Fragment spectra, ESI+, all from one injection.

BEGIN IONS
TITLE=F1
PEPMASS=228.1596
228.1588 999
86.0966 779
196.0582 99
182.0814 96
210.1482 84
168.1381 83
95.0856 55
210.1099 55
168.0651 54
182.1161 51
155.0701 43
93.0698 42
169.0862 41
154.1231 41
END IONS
C12H22NO3+; most likely C12H21NO3 as [M+H]+. No structure assigned. RT 1.7 min.
Peaks:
  86.0966 = C5H12N+ (loss of C7H10O3)
  93.0698 = C7H9+ (loss of C5H13NO3)
  95.0856 = C7H11+ (loss of C5H11NO3)
  154.1231 = C9H16NO+ (loss of C3H6O2)
  155.0701 = C8H11O3+ (loss of C4H11N)
  168.1381 = C10H18NO+ (loss of C2H4O2)
  169.0862 = C9H13O3+ (loss of C3H9N)
  210.1482 = C12H20NO2+ (loss of H2O)
  228.1588 = precursor

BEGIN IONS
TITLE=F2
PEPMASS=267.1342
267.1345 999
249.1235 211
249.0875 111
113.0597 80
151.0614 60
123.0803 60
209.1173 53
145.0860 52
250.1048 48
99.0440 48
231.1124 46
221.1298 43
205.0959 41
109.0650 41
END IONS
C13H19N2O4+; most likely C13H18N2O4 as [M+H]+. No structure assigned. RT 1.9 min.
Candidates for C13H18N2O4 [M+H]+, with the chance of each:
  COc1cc(OC)nc(C2CCCCC2C(=O)O)n1, p=0.19
  CN1C(=O)N(C)C(=O)C(C)(C23CCCCC2O3)C1=O, p=0.05
  none of these, p=0.76
Peaks:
  99.0440 = C5H7O2+ (loss of C8H12N2O2)
  109.0650 = C7H9O+ (loss of C6H10N2O3)
  113.0597 = C6H9O2+ (loss of C7H10N2O2)
  145.0860 = C7H13O3+ (loss of C6H6N2O)
  209.1173 = C12H17O3+ (loss of CH2N2O)
  231.1124 = C13H15N2O2+ (loss of 2 H2O)
  249.1235 = C13H17N2O3+ (loss of H2O)
  267.1345 = precursor

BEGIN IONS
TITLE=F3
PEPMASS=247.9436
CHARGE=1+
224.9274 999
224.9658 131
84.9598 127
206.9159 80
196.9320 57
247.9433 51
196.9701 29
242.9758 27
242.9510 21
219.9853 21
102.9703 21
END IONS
Likely inorganic or metal-containing ion. RT 0.6 min.

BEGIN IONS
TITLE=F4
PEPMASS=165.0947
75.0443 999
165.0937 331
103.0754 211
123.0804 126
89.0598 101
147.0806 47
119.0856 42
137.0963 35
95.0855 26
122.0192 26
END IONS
Best ion formula, uncertain: C7H17O2S+. RT 0.7 min.
Candidates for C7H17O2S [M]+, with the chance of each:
  CCOC(OCC)[S+](C)C (in silico), p=0.11
  none of these, p=0.89
Peaks:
  75.0443 = C3H7O2+ (loss of C4H10S)
  103.0754 = C5H11O2+ (loss of C2H6S)
  165.0937 = precursor

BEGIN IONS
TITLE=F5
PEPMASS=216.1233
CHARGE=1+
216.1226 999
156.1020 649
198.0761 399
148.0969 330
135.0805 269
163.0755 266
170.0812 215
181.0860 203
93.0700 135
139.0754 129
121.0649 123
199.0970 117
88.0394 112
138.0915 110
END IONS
C10H18NO4+; most likely C10H17NO4 as [M+H]+. No structure assigned. RT 2.2 min.
Peaks:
  88.0394 = C3H6NO2+ (loss of C7H12O2)
  93.0700 = C7H9+ (loss of C3H9NO4)
  121.0649 = C8H9O+ (loss of C2H9NO3)
  138.0915 = C8H12NO+ (loss of C2H6O3)
  139.0754 = C8H11O2+ (loss of C2H7NO2)
  148.0969 = C6H14NO3+ (loss of C4H4O)
  156.1020 = C8H14NO2+ (loss of C2H4O2)
  163.0755 = C10H11O2+ (loss of 2 H2O + NH3)
  170.0812 = C8H12NO3+ (loss of C2H6O)
  181.0860 = C10H13O3+ (loss of H2O + NH3)
  199.0970 = C10H15O4+ (loss of NH3)
  216.1226 = precursor

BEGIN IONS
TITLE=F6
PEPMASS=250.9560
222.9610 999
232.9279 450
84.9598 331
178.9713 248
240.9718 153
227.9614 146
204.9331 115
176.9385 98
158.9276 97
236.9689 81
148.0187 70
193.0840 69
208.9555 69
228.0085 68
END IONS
Likely inorganic or metal-containing ion. RT 0.6 min.

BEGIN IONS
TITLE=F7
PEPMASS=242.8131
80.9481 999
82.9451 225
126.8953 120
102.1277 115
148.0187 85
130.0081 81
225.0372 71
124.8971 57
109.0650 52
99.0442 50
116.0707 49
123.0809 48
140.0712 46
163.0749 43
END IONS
No formula scored well. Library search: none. RT 0.7 min.

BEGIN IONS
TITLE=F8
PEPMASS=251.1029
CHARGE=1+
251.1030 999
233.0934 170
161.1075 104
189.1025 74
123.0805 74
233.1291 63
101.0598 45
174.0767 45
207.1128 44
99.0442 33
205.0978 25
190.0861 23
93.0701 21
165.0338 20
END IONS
Composition C12H15N2O4+; not identified further. RT 1.7 min.
Peaks:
  93.0701 = C7H9+ (loss of C5H6N2O4)
  99.0442 = C5H7O2+ (loss of C7H8N2O2)
  101.0598 = C5H9O2+ (loss of C7H6N2O2)
  161.1075 = C10H13N2+ (loss of C2H2O4)
  174.0767 = C7H12NO4+ (loss of C5H3N)
  189.1025 = C11H13N2O+ (loss of CH2O3)
  190.0861 = C11H12NO2+ (loss of CH3NO2)
  205.0978 = C11H13N2O2+ (loss of CH2O2)
  207.1128 = C11H15N2O2+ (loss of CO2)
  251.1030 = precursor

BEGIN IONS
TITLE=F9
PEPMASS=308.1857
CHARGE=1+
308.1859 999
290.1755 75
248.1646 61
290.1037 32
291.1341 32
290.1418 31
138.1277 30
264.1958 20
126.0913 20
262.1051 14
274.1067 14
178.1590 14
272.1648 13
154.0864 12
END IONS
Best ion formula, uncertain: C17H26NO4+. RT 3.3 min.
Peaks:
  126.0913 = C7H12NO+ (loss of C10H14O3)
  138.1277 = C9H16N+ (loss of C8H10O4)
  154.0864 = C8H12NO2+ (loss of C9H14O2)
  178.1590 = C12H20N+ (loss of C5H6O4)
  248.1646 = C15H22NO2+ (loss of C2H4O2)
  264.1958 = C16H26NO2+ (loss of CO2)
  272.1648 = C17H22NO2+ (loss of 2 H2O)
  290.1755 = C17H24NO3+ (loss of H2O)
  308.1859 = precursor

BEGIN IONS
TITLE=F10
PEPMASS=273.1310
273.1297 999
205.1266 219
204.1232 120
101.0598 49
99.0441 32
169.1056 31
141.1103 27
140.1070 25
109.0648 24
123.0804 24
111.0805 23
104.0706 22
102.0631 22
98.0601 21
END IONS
Small ions: 140.1070 C8H14NO+, 111.0805 C7H11O+, 109.0648 C7H9O+, 104.0706 C4H10NO2+, 101.0598 C5H9O2+, 98.0601 C5H8NO+. No formula scored well. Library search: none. RT 3.5 min.

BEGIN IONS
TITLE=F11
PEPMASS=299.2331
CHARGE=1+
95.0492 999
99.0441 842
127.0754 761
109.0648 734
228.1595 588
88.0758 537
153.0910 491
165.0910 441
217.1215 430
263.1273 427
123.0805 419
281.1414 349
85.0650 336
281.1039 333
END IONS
Small ions: 153.0910 C9H13O2+, 127.0754 C7H11O2+, 109.0648 C7H9O+, 99.0441 C5H7O2+, 95.0492 C6H7O+, 88.0758 C4H10NO+, 85.0650 C5H9O+. Tentative formulas, best first: C16H31N2O3+ (score 0.24, explains 69%). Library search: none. RT 3.2 min.

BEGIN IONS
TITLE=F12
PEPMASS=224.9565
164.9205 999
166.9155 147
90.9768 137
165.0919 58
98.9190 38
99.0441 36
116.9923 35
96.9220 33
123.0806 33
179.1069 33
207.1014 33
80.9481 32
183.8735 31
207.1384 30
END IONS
Likely inorganic or metal-containing ion. This scan alone may not settle the call. RT 0.6 min.

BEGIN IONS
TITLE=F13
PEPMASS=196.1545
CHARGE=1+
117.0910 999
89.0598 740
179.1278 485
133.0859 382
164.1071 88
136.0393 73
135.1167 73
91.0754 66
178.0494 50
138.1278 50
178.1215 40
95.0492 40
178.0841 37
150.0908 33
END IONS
[M+NH4]+ of C8H18O4, probably 2-[2-(2-Ethoxyethoxy)ethoxy]ethanol, CCOCCOCCOCCO. RT 3.0 min.
Candidates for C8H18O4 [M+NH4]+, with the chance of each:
  2-[2-(2-Ethoxyethoxy)ethoxy]ethanol, CCOCCOCCOCCO, p=0.72
  none of these, p=0.28
Peaks:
  89.0598 = C4H9O2+ (loss of C4H13NO2)
  91.0754 = C4H11O2+ (loss of C4H11NO2)
  95.0492 = C6H7O+ (loss of C2H15NO3)
  117.0910 = C6H13O2+ (loss of C2H9NO2)
  179.1278 = C8H19O4+ (loss of NH3)

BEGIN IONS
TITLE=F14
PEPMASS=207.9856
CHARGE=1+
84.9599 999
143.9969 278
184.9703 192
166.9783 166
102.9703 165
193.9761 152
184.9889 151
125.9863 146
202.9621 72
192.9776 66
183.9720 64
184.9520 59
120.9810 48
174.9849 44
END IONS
Likely inorganic or metal-containing ion. RT 0.6 min.

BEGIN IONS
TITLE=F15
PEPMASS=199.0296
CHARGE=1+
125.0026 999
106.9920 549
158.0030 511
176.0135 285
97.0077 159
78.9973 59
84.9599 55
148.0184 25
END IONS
Reads as calcium adduct ion (CaC8H7N4+). This scan alone may not settle the call. RT 0.6 min.

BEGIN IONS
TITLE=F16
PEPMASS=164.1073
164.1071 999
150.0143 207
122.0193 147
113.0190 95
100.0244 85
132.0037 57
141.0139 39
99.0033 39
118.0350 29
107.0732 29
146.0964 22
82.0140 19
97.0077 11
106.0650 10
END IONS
Best ion formula, uncertain: C10H14NO+. RT 0.7 min.

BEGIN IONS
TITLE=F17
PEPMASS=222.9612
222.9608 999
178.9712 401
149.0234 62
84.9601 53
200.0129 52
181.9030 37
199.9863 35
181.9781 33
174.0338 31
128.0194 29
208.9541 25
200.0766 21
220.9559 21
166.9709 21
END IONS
Likely inorganic or metal-containing ion. RT 0.6 min.

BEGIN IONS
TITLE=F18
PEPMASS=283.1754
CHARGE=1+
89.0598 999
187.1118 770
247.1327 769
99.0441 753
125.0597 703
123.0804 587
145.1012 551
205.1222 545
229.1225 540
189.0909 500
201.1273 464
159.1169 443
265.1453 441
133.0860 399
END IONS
Small ions: 89.0598 C4H9O2+. No formula scored well. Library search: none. RT 3.2 min.

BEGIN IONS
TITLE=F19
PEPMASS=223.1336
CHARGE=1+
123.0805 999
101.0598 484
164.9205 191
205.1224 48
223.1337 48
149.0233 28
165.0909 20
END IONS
C13H19O3+; most likely C13H18O3 as [M+H]+. No structure assigned. RT 0.7 min.
Peaks:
  101.0598 = C5H9O2+ (loss of C8H10O)
  205.1224 = C13H17O2+ (loss of H2O)
  223.1337 = precursor

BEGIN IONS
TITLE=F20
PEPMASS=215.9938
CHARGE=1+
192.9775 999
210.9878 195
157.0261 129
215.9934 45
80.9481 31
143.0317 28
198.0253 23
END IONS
Likely inorganic or metal-containing ion. RT 0.6 min.

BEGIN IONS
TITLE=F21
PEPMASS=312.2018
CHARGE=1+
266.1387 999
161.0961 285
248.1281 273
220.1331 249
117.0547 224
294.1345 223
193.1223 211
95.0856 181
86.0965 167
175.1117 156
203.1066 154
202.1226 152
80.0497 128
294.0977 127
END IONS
Small ions: 95.0856 C7H11+, 86.0965 C5H12N+, 80.0497 C5H6N+. No formula scored well. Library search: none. RT 3.4 min.

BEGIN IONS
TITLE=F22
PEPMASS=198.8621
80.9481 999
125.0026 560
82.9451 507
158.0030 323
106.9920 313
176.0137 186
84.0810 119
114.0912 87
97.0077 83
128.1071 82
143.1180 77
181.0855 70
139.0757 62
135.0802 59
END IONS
No formula scored well. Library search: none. RT 0.6 min.

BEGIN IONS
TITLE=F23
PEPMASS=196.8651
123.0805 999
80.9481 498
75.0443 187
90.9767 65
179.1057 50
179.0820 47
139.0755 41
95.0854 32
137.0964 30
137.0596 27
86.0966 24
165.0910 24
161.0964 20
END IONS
No formula scored well. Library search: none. RT 0.7 min.

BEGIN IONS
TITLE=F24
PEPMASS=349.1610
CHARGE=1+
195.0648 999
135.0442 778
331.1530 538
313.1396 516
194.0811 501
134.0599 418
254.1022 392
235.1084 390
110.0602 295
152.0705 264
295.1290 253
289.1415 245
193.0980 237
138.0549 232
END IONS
C14H25N2O8+; most likely C14H24N2O8 as [M+H]+. No structure assigned. RT 1.0 min.
Peaks:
  110.0602 = C6H8NO+
  134.0599 = C8H8NO+
  135.0442 = C8H7O2+
  138.0549 = C7H8NO2+
  152.0705 = C8H10NO2+ (loss of C6H15NO6)
  235.1084 = C12H15N2O3+ (loss of C2H10O5)
  254.1022 = C12H16NO5+ (loss of C2H9NO3)
  295.1290 = C14H19N2O5+ (loss of 3 H2O)
  313.1396 = C14H21N2O6+ (loss of 2 H2O)

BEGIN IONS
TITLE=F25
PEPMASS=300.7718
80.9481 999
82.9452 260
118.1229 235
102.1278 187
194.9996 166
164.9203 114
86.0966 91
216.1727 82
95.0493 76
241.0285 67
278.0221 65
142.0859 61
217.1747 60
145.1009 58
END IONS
Small ions: 95.0493 C6H7O+, 86.0966 C5H12N+. No formula scored well. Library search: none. RT 0.7 min.

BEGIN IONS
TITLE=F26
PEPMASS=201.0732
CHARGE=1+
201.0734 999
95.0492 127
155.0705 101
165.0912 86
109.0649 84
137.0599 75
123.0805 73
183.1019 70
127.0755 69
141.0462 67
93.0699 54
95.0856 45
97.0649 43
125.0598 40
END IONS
No formula scored well. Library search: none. RT 2.1 min.

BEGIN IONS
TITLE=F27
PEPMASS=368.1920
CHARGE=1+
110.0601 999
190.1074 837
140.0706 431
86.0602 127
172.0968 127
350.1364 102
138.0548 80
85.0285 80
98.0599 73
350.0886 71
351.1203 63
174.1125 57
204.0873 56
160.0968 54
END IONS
Tentative formulas, best first: C15H30NO9+ (score 0.82, explains 85%). If C15H30NO9+: main product ions: 204.0873 C8H14NO5+, 190.1074 C8H16NO4+, 174.1125 C8H16NO3+, 172.0968 C8H14NO3+, 160.0968 C7H14NO3+, 85.0285 C4H5O2+. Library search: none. RT 1.0 min.

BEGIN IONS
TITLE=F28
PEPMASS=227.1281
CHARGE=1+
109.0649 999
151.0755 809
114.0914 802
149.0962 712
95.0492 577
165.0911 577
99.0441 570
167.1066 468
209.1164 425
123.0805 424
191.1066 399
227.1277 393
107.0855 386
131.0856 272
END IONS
C12H19O4+; most likely C12H18O4 as [M+H]+. No structure assigned. RT 2.7 min.
Peaks:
  95.0492 = C6H7O+ (loss of C6H12O3)
  99.0441 = C5H7O2+ (loss of C7H12O2)
  107.0855 = C8H11+ (loss of C4H8O4)
  109.0649 = C7H9O+ (loss of C5H10O3)
  131.0856 = C10H11+ (loss of C2H8O4)
  151.0755 = C9H11O2+ (loss of C3H8O2)
  165.0911 = C10H13O2+ (loss of C2H6O2)
  167.1066 = C10H15O2+ (loss of C2H4O2)
  191.1066 = C12H15O2+ (loss of 2 H2O)
  209.1164 = C12H17O3+ (loss of H2O)
  227.1277 = precursor

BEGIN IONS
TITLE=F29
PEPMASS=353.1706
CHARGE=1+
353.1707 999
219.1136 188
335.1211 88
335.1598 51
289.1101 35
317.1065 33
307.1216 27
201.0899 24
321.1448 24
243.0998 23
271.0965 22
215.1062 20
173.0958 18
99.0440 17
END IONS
Mass differences fit H2O to 335.1598, CH4O to 321.1448. Small ions: 99.0440 C5H7O2+. No formula scored well. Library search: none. RT 3.3 min.

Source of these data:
Source given for the study: environmental samples
Instrument: Q Exactive
Preparation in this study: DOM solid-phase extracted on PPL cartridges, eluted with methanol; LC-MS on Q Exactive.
Setting: water depth 2 m
Material: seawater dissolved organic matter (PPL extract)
Extract: PPL solid-phase extraction, methanol
Project: DOM - Patagonia Fjord
Keywords: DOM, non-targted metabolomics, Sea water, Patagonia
